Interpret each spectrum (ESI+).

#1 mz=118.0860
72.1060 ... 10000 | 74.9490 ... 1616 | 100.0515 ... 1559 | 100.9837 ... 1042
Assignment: Tentative composition C5H12NO2+. Much of the strong signal is not assigned to this ion. Retention 5.6 min.

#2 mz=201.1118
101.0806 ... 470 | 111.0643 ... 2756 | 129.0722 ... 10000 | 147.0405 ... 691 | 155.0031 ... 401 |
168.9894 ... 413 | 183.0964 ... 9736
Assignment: Tentative composition C10H17O4+. A better scan would help confirm this. Much of the strong signal is not assigned to this ion. Retention 5.6 min.

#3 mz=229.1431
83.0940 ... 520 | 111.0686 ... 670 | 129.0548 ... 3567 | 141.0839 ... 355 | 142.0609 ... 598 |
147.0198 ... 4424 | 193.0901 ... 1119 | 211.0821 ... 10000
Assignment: Tentative composition C12H21O4+. A better scan would help confirm this. Much of the strong signal is not assigned to this ion. Retention 5.6 min.

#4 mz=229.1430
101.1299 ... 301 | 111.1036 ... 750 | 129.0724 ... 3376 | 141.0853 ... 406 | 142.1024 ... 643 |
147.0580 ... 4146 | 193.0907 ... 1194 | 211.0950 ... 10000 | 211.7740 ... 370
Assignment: Tentative composition C12H21O4+. A better scan would help confirm this. Much of the strong signal is not assigned to this ion. Retention 5.6 min.

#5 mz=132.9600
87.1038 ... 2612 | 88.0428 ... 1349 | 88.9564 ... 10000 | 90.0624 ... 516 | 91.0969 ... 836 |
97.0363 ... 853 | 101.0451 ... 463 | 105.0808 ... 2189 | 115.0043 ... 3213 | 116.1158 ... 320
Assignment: Likely inorganic or metal-containing ion. A better scan would help confirm this. Confidence 0.78. Retention 5.6 min.

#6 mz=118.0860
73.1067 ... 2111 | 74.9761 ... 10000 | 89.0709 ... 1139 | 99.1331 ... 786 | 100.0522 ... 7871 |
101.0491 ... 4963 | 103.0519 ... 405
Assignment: Tentative composition C5H12NO2+. Much of the strong signal is not assigned to this ion. Retention 5.6 min.

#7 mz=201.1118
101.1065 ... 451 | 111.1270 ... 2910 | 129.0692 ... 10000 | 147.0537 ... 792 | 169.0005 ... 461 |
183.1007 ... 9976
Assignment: Tentative composition C10H17O4+. A better scan would help confirm this. Confidence 0.73. Retention 5.6 min.
Assigned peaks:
- 129.0692 = C10H9+ loss of H8O4
- 183.1007 = C10H15O3+ loss of H2O

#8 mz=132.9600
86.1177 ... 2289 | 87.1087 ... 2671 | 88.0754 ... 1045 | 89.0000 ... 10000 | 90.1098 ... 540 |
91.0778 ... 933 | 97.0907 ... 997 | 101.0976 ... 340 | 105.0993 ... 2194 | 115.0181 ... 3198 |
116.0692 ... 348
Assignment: Likely inorganic or metal-containing ion. A better scan would help confirm this. Confidence 0.78. Retention 5.6 min.

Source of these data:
Species: Homo sapiens
MS platform: LTQ Orbitrap Velos (Thermo Scientific)
Run details: material: maternal plasma
Data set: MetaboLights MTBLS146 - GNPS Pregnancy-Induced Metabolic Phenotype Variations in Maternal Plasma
